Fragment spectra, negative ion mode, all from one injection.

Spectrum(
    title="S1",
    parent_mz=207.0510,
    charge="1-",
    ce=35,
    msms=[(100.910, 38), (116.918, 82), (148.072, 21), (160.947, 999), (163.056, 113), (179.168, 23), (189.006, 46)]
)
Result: Tentative composition C7H11O7-. This ion alone may not settle the call. Much of the strong signal is not assigned to this ion. Retention time: 1385 s.

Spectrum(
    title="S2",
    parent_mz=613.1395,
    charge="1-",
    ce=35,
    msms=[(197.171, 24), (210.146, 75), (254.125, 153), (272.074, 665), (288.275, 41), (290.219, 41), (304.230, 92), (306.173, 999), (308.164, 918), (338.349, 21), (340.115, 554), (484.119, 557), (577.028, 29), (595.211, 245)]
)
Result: Likely CMP-N-acetyl-beta-neuraminate, CC(=O)NC1C(O)CC(OP(=O)(O)OCC2OC(n3ccc(N)nc3=O)C(O)C2O)(C(=O)O)OC1C(O)C(O)CO (C20H31N4O16P, [M-H]-). Class: Pyrimidine nucleotides. This scan alone may not settle the call. Retention time: 1437 s.
Peaks: 210.146: C7H20N3O4-; 254.125: C9H20NO7-; 272.074: C6H14N3O9-; 306.173: C17H24NO4-
Candidates for C20H31N4O16P [M-H]-, with the chance of each: CMP-N-acetyl-beta-neuraminate, CC(=O)NC1C(O)CC(OP(=O)(O)OCC2OC(n3ccc(N)nc3=O)C(O)C2O)(C(=O)O)OC1C(O)C(O)CO (74%); none of these (26%)

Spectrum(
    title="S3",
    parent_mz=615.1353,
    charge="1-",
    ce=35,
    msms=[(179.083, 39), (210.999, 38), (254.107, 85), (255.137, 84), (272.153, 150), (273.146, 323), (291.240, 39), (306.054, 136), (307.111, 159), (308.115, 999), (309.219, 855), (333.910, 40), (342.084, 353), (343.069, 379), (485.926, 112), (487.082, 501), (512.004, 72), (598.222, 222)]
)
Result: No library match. Formula candidates: C21H33N2O15P2- (85% of fragment height). Retention time: 1424 s.

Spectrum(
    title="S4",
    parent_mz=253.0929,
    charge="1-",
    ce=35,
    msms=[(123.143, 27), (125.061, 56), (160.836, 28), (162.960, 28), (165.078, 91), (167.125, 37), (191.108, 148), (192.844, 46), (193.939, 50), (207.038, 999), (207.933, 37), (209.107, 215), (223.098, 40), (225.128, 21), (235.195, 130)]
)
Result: Tentative composition C9H17O8-. Much of the strong signal is not assigned to this ion. Retention time: 1411 s.

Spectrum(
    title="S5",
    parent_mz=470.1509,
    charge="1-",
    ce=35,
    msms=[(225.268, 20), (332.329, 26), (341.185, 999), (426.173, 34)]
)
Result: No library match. Formula candidates: C21H28NO9S- (54% of fragment height). Retention time: 1375 s.

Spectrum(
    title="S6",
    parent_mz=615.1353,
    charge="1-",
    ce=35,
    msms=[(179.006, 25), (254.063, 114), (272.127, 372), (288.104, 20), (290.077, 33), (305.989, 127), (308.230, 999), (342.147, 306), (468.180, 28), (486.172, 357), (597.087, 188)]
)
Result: Tentative composition C20H30N4O16P-. What was isolated is the M+2 isotope of that ion. Retention time: 1437 s.

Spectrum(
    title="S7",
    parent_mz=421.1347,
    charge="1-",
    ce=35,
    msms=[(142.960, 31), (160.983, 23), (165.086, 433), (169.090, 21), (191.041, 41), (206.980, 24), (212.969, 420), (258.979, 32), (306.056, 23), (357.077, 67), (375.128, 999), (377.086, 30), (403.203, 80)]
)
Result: Tentative composition C17H25O12-. Retention time: 1422 s.
Peaks: 375.128: C16H23O10- loss of CH2O2

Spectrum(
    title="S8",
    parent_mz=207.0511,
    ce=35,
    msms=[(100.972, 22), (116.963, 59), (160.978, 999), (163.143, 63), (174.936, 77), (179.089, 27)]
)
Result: Tentative composition C7H11O7-. This ion alone may not settle the call. Much of the strong signal is not assigned to this ion. The spectrum may be mixed. Retention time: 1382 s.

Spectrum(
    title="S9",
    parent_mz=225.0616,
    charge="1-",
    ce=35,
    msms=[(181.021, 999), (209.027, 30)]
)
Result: Tentative composition C7H13O8-. This ion alone may not settle the call. Much of the strong signal is not assigned to this ion. The spectrum may be mixed. Retention time: 1382 s.

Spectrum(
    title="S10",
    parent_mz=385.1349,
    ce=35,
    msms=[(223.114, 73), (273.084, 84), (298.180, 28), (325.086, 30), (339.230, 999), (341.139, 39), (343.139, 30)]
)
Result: Tentative composition C14H25O12-. This ion alone may not settle the call. Much of the strong signal is not assigned to this ion. Retention time: 1434 s.

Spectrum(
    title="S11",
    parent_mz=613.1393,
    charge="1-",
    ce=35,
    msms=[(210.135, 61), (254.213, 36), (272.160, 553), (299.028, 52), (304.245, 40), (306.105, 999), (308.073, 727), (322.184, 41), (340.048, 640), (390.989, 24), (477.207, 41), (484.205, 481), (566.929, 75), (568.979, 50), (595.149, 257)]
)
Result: Ion formula C20H30N4O16P-; adduct and structure open. This scan alone may not settle the call. Retention time: 1398 s.

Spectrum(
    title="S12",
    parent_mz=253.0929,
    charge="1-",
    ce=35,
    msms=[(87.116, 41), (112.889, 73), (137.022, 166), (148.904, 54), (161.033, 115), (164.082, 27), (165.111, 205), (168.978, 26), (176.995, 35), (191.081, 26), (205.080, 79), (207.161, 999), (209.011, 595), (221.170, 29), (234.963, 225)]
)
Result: Tentative composition C9H17O8-. This scan alone may not settle the call. Much of the strong signal is not assigned to this ion. Retention time: 1375 s.

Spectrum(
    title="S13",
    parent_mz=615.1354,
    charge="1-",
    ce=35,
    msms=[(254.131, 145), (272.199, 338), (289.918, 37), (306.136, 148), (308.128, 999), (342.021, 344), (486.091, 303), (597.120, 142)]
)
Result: Tentative composition C20H30N4O16P-. What was isolated is the M+2 isotope of that ion. Retention time: 1440 s.

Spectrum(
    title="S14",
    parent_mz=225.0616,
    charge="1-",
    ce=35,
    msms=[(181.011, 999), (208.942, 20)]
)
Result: Tentative composition C7H13O8-. This scan alone may not settle the call. Much of the strong signal is not assigned to this ion. Retention time: 1387 s.

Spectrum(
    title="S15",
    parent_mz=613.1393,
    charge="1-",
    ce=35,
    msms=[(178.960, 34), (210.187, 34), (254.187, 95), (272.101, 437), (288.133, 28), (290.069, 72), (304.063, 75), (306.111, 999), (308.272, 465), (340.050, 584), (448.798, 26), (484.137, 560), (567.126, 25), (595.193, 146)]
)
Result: Likely CMP-N-acetyl-beta-neuraminate, CC(=O)NC1C(O)CC(OP(=O)(O)OCC2OC(n3ccc(N)nc3=O)C(O)C2O)(C(=O)O)OC1C(O)C(O)CO (C20H31N4O16P, [M-H]-). Class: Pyrimidine nucleotides. This scan alone may not settle the call. Retention time: 1400 s.
Peaks: 254.187: C13H24N3O2-; 272.101: C7H19N3O6P-; 290.069: C13H13N3O3P-; 306.111: C12H21NO6P-
Candidates for C20H31N4O16P [M-H]-, with the chance of each: CMP-N-acetyl-beta-neuraminate, CC(=O)NC1C(O)CC(OP(=O)(O)OCC2OC(n3ccc(N)nc3=O)C(O)C2O)(C(=O)O)OC1C(O)C(O)CO (74%); none of these (26%)

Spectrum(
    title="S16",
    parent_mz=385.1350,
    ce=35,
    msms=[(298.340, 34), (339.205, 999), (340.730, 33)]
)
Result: Tentative composition C14H25O12-. This ion alone may not settle the call. Much of the strong signal is not assigned to this ion. Retention time: 1428 s.

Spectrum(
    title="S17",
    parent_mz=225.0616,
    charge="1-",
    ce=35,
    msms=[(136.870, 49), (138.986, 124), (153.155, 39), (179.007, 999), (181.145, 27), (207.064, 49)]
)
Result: Tentative composition C7H13O8-. This scan alone may not settle the call. Much of the strong signal is not assigned to this ion. Retention time: 1417 s.

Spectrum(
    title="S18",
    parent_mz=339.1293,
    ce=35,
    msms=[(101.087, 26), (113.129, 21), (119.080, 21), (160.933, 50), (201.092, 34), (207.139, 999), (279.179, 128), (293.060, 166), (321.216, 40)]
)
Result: Tentative composition C13H23O10-. This scan alone may not settle the call. Much of the strong signal is not assigned to this ion. Retention time: 1388 s.

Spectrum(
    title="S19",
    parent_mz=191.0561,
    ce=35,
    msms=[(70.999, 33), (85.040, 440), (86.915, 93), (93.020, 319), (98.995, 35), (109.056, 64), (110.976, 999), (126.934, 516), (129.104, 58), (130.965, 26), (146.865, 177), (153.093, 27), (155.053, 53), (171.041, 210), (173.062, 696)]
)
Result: Tentative composition C7H11O6-. This scan alone may not settle the call. Much of the strong signal is not assigned to this ion. Retention time: 1380 s.

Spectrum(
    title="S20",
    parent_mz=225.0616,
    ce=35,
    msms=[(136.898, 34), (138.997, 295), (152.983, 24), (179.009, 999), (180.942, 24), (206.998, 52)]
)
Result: Tentative composition C7H13O8-. This ion alone may not settle the call. Much of the strong signal is not assigned to this ion. The spectrum may be mixed. Retention time: 1374 s.

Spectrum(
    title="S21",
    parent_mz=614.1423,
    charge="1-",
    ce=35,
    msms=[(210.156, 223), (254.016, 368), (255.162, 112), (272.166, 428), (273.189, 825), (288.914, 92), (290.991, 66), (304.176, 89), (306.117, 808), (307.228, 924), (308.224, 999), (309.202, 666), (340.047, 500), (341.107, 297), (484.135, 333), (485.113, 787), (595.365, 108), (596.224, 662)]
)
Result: Tentative composition C20H30N4O16P-. What was isolated is the M+1 isotope of that ion. The spectrum may be mixed. Retention time: 1408 s.

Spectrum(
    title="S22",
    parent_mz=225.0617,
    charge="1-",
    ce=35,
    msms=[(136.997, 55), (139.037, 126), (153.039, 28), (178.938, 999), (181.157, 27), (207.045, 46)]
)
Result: Tentative composition C7H13O8-. This scan alone may not settle the call. Much of the strong signal is not assigned to this ion. Retention time: 1414 s.

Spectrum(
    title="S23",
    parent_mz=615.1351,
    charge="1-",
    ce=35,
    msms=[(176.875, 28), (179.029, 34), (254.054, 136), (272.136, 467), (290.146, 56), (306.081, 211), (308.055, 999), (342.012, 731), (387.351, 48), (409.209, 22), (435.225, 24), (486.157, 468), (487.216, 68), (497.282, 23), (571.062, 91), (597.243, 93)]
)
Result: Tentative composition C20H30N4O16P-. What was isolated is the M+2 isotope of that ion. Retention time: 1397 s.

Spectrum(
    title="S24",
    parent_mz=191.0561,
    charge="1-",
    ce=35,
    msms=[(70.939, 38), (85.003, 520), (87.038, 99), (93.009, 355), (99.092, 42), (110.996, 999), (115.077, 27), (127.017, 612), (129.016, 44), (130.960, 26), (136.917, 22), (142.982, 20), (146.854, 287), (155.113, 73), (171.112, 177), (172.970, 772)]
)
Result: Tentative composition C7H11O6-. Much of the strong signal is not assigned to this ion. The spectrum may be mixed. Retention time: 1379 s.

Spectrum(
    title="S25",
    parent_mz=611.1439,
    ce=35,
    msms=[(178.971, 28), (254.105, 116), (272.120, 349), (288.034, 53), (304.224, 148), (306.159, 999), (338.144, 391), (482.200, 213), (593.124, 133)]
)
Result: Tentative composition C20H31N6O12S2-. Retention time: 1420 s.

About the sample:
Listed for the study as a whole: Petroselinum crispum, blank sample
Mass spectrometer: LTQ-FT (Thermo Fisher Scientific)
This injection: cultivar: Paramount; tissue: shoot; organism: Petroselinum crispum; treatment: greenhouse grown, 34S labeled
Study: LC-MS analysis of parsley
Repository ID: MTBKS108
